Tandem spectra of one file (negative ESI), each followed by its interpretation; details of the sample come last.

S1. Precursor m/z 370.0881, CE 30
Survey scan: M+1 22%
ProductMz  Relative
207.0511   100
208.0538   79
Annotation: Ion C16H17O10-, likely [M-H]- of C16H18O10; structure open. What was isolated is the M+1 isotope of that ion. Estimated probability 0.93. Retention time: 2.3 min.

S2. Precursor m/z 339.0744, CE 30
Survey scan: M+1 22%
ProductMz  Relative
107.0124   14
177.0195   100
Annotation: Ion C15H15O9-, likely [M-H]- of C15H16O9; structure open. Likely class: Coumarins and derivatives. This scan alone may not settle the call. Estimated probability 0.85. Retention time: 2.3 min.
Peak formulas, by exact mass: 177.0195: C9H5O4-
Chance of each structure for C15H16O9 [M-H]-: 0.44 Esculin, O=c1ccc2cc(OC3OC(CO)C(O)C(O)C3O)c(O)cc2o1; 0.05 Daphnin, O=c1ccc2ccc(OC3OC(CO)C(O)C(O)C3O)c(O)c2o1; 0.05 O=c1ccc2c(O)cc(OC3OC(CO)C(O)C(O)C3O)cc2o1; 0.46 not listed

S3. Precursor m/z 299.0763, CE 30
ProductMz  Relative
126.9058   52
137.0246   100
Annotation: Ion C13H15O8-, likely [M-H]- of C13H16O8; structure open. This scan alone may not settle the call. Estimated probability 0.76. Retention time: 2.3 min.
Peak formulas, by exact mass: 137.0246: C7H5O3-
Chance of each structure for C13H16O8 [M-H]-: 0.10 glucosyl salicylate, O=C(OC1OC(CO)C(O)C(O)C1O)c1ccccc1O; 0.03 O=C(O)c1cccc(OC2OC(CO)C(O)C(O)C2O)c1; 0.03 1-(4-Hydroxybenzoyl)glucose, O=C(OC1OC(CO)C(O)C(O)C1O)c1ccc(O)cc1; 0.84 not listed

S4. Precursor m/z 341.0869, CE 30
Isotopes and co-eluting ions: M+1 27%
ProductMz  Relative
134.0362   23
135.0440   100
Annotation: Ion C15H17O9-, likely [M-H]- of C15H18O9; structure open. Estimated probability 0.96. Retention time: 2.3 min.
Peak formulas, by exact mass: 135.0440: C8H7O2-; 134.0362: C8H6O2-•
Chance of each structure for C15H18O9 [M-H]-: 0.22 Caffeic acid hexoside, O=C(C=Cc1ccc(O)c(O)c1)OC1OC(CO)C(O)C(O)C1O; 0.08 O=CC(OC(=O)C=Cc1ccc(O)c(O)c1)C(O)C(O)C(O)CO; 0.70 not listed

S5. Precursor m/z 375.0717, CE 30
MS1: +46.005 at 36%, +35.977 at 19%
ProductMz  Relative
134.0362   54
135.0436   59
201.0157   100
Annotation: [M+Na-2H]- of C16H18O9, probably Chlorogenic Acid, O=C(C=Cc1ccc(O)c(O)c1)OC1CC(O)(C(=O)O)CC(O)C1O. Likely class: Cinnamic acids and derivatives. Another ion of the same compound would help confirm this. Estimated probability 0.76. Retention time: 2.3 min.
Peak formulas, by exact mass: 201.0157: C9H6NaO4-; 134.0362: C8H6O2-•

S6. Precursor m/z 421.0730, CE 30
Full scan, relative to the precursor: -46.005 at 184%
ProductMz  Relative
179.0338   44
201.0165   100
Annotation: Tentative composition C17H18NaO11-. Another ion of the same compound would help confirm this. Estimated probability 0.69. Retention time: 2.3 min.
Peak formulas, by exact mass: 201.0165: C9H6NaO4-; 179.0338: C9H7O4-

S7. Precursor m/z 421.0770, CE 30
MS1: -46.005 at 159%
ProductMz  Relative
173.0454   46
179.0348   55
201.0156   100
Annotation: Tentative composition C17H18NaO11-. Another ion of the same compound would help confirm this. Estimated probability 0.75. Retention time: 2.3 min.
Peak formulas, by exact mass: 201.0156: C9H6NaO4-; 179.0348: C9H7O4-; 173.0454: C7H9O5-

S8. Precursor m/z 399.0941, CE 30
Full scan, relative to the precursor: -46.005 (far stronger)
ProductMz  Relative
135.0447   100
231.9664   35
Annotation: Tentative composition C17H19O11-. This scan alone may not settle the call. Estimated probability 0.76. Retention time: 2.3 min.
Peak formulas, by exact mass: 135.0447: C8H7O2-

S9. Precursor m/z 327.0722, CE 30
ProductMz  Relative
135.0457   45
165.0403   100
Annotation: Ion C14H15O9-, likely [M-H]- of C14H16O9; structure open. Likely class: Cinnamic acids and derivatives. Estimated probability 0.87. Retention time: 2.3 min.
Peak formulas, by exact mass: 165.0403: C5H9O6-; 135.0457: C8H7O2-
Chance of each structure for C14H16O9 [M-H]-: 0.13 O=C(C=Cc1ccc(O)c(O)c1)OCC(O)(CO)C(O)C(=O)O; 0.87 not listed

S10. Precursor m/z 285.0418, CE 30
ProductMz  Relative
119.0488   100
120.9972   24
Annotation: Tentative composition C15H9O6-. Possibly formed in the source. Retention time: 2.3 min.

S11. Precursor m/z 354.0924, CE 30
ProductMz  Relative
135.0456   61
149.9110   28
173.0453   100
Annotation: Likely Chlorogenic Acid, O=C(C=Cc1ccc(O)c(O)c1)OC1CC(O)(C(=O)O)CC(O)C1O or a close isomer (C16H18O9, [M-H]-). Likely class: Cinnamic acids and derivatives. What was isolated is the M+1 isotope of that ion. Estimated probability 0.76. Retention time: 2.4 min.

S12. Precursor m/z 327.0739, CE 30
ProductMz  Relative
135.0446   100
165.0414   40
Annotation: Ion C14H15O9-, likely [M-H]- of C14H16O9; structure open. Likely class: Cinnamic acids and derivatives. Estimated probability 0.87. Retention time: 2.4 min.
Peak formulas, by exact mass: 135.0446: C8H7O2-
Chance of each structure for C14H16O9 [M-H]-: 0.13 O=C(C=Cc1ccc(O)c(O)c1)OCC(O)(CO)C(O)C(=O)O; 0.87 not listed

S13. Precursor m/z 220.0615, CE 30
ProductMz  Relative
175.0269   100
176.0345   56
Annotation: Ion C11H10NO4-, likely [M-H]- of C11H11NO4; structure open. Estimated probability 0.89. Retention time: 2.4 min.
Peak formulas, by exact mass: 176.0345: C9H6NO3-; 175.0269: C9H5NO3-•

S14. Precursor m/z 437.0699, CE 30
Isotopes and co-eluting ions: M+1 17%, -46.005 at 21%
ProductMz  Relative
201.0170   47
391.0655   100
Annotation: Composition C17H18NaO12-; not identified further. Another ion of the same compound would help confirm this. Estimated probability 0.98. Retention time: 2.4 min.
Peak formulas, by exact mass: 391.0655: C16H16NaO10-; 201.0170: C9H6NaO4-

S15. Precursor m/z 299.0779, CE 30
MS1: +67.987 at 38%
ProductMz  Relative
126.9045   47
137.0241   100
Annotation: Ion C13H15O8-, likely [M-H]- of C13H16O8; structure open. This scan alone may not settle the call. Estimated probability 0.76. Retention time: 2.4 min.
Peak formulas, by exact mass: 137.0241: C7H5O3-
Chance of each structure for C13H16O8 [M-H]-: 0.10 glucosyl salicylate, O=C(OC1OC(CO)C(O)C(O)C1O)c1ccccc1O; 0.03 O=C(O)c1cccc(OC2OC(CO)C(O)C(O)C2O)c1; 0.03 1-(4-Hydroxybenzoyl)glucose, O=C(OC1OC(CO)C(O)C(O)C1O)c1ccc(O)cc1; 0.84 not listed

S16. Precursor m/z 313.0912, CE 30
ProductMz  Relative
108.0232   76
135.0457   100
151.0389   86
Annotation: Ion C14H17O8-, likely [M-H]- of C14H18O8; structure open. This scan alone may not settle the call. Estimated probability 0.85. Retention time: 2.4 min.
Peak formulas, by exact mass: 151.0389: C8H7O3-; 135.0457: C8H7O2-

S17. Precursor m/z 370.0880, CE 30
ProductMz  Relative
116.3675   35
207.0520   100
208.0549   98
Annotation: Composition C16H17O10-; not identified further. What was isolated is the M+1 isotope of that ion. Retention time: 2.5 min.

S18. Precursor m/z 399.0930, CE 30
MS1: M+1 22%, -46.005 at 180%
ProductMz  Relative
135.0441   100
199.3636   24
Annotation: Tentative composition C17H19O11-. This scan alone may not settle the call. Estimated probability 0.76. Retention time: 2.5 min.
Peak formulas, by exact mass: 135.0441: C8H7O2-

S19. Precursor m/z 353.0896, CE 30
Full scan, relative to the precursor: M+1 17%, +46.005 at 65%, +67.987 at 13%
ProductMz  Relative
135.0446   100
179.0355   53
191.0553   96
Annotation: [M-H]- of C16H18O9, probably Chlorogenic Acid, O=C(C=Cc1ccc(O)c(O)c1)OC1CC(O)(C(=O)O)CC(O)C1O. Likely class: Cinnamic acids and derivatives. Estimated probability 0.86. Retention time: 2.5 min.
Peak formulas, by exact mass: 191.0553: C7H11O6- quinate; 179.0355: C9H7O4- caffeate; 135.0446: C8H7O2- (*C=Cc1ccc(O)c(O)c1)
Chance of each structure for C16H18O9 [M-H]-: 0.86 Chlorogenic Acid, O=C(C=Cc1ccc(O)c(O)c1)OC1CC(O)(C(=O)O)CC(O)C1O; 0.04 Cryptochlorogenic acid, O=C(C=Cc1ccc(O)c(O)c1)OC1C(O)CC(O)(C(=O)O)CC1O; 0.10 not listed

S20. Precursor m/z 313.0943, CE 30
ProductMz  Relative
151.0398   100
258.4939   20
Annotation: Ion C14H17O8-, likely [M-H]- of C14H18O8; structure open. This scan alone may not settle the call. Estimated probability 0.86. Retention time: 2.5 min.
Peak formulas, by exact mass: 151.0398: C8H7O3-

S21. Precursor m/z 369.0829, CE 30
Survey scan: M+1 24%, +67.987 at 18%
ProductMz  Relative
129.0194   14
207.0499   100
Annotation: Ion C16H17O10-, likely [M-H]- of C16H18O10; structure open. Estimated probability 1.00. Retention time: 2.5 min.
Peak formulas, by exact mass: 207.0499: C7H11O7-; 129.0194: C5H5O4-
Chance of each structure for C16H18O10 [M-H]-: 0.13 O=C(C=Cc1ccc(O)c(O)c1)OC1CC(O)(C(=O)O)C(O)C(O)C1O; 0.06 O=C(C=Cc1ccc(O)c(O)c1)OC1C(O)C(O)CC(O)(C(=O)O)C1O (in silico); 0.81 not listed

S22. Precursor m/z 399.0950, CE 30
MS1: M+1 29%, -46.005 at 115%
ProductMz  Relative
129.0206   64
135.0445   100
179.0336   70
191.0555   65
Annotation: Tentative composition C17H19O11-. This scan alone may not settle the call. Estimated probability 0.82. Retention time: 2.5 min.
Peak formulas, by exact mass: 191.0555: C7H11O6-; 135.0445: C8H7O2-

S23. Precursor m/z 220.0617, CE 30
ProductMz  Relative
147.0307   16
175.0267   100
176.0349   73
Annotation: Ion C11H10NO4-, likely [M-H]- of C11H11NO4; structure open. Estimated probability 0.85. Retention time: 2.6 min.
Peak formulas, by exact mass: 176.0349: C9H6NO3-; 175.0267: C9H5NO3-•

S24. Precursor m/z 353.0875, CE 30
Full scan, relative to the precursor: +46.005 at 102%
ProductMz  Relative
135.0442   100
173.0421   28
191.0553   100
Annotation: Chlorogenic Acid, O=C(C=Cc1ccc(O)c(O)c1)OC1CC(O)(C(=O)O)CC(O)C1O or a close isomer (C16H18O9, [M-H]-). Estimated probability 0.94. Retention time: 2.6 min.
Peak formulas, by exact mass: 191.0553: C7H11O6-; 135.0442: C8H7O2-
Chance of each structure for C16H18O9 [M-H]-: 0.46 Chlorogenic Acid, O=C(C=Cc1ccc(O)c(O)c1)OC1CC(O)(C(=O)O)CC(O)C1O; 0.12 Cryptochlorogenic acid, O=C(C=Cc1ccc(O)c(O)c1)OC1C(O)CC(O)(C(=O)O)CC1O; 0.42 not listed

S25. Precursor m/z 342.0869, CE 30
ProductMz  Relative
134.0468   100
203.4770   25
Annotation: Likely 5'-methylthioadenosine, CSCC1OC(n2cnc3c(N)ncnc32)C(O)C1O or a close isomer (C11H15N5O3S, [M+HCOO]-). This scan alone may not settle the call. Estimated probability 0.70. Retention time: 2.6 min.
Peak formulas, by exact mass: 134.0468: C5H4N5-

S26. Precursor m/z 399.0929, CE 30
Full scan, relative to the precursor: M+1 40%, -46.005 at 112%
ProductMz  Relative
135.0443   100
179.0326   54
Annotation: Tentative composition C17H19O11-. Estimated probability 0.78. Retention time: 2.7 min.
Peak formulas, by exact mass: 135.0443: C8H7O2-

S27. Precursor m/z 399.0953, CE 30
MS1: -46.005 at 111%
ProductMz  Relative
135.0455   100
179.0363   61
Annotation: Tentative composition C17H19O11-. Estimated probability 0.78. Retention time: 2.7 min.
Peak formulas, by exact mass: 135.0455: C8H7O2-

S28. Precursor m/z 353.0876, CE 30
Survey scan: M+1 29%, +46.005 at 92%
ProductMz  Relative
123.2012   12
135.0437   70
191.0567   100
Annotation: [M-H]- of C16H18O9, probably Chlorogenic Acid, O=C(C=Cc1ccc(O)c(O)c1)OC1CC(O)(C(=O)O)CC(O)C1O. Likely class: Cinnamic acids and derivatives. Estimated probability 0.84. Retention time: 2.7 min.
Peak formulas, by exact mass: 191.0567: C7H11O6- quinate
Chance of each structure for C16H18O9 [M-H]-: 0.84 Chlorogenic Acid, O=C(C=Cc1ccc(O)c(O)c1)OC1CC(O)(C(=O)O)CC(O)C1O; 0.04 Cryptochlorogenic acid, O=C(C=Cc1ccc(O)c(O)c1)OC1C(O)CC(O)(C(=O)O)CC1O; 0.12 not listed

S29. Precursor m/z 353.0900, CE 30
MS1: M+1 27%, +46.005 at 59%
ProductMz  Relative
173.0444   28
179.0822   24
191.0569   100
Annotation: [M-H]- of C16H18O9; a weak lead is Chlorogenic Acid, O=C(C=Cc1ccc(O)c(O)c1)OC1CC(O)(C(=O)O)CC(O)C1O or something close to it. Estimated probability 0.52. Retention time: 2.8 min.
Peak formulas, by exact mass: 191.0569: C7H11O6-; 173.0444: C7H9O5-
Chance of each structure for C16H18O9 [M-H]-: 0.36 Chlorogenic Acid, O=C(C=Cc1ccc(O)c(O)c1)OC1CC(O)(C(=O)O)CC(O)C1O; 0.64 not listed

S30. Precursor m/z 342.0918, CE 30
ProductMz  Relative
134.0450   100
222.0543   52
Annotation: Composition C15H17O9-; not identified further. What was isolated is the M+1 isotope of that ion. Retention time: 2.8 min.

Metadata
Organism or sample type: Ipomoea batatas
Mass spectrometer: Shimadzu LCMS-9030
Material: leaves
Strain: Jane
Extract: 80% methanol
Method: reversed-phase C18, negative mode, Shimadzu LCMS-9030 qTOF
Run details: sample source: leaves Biological Replication
Data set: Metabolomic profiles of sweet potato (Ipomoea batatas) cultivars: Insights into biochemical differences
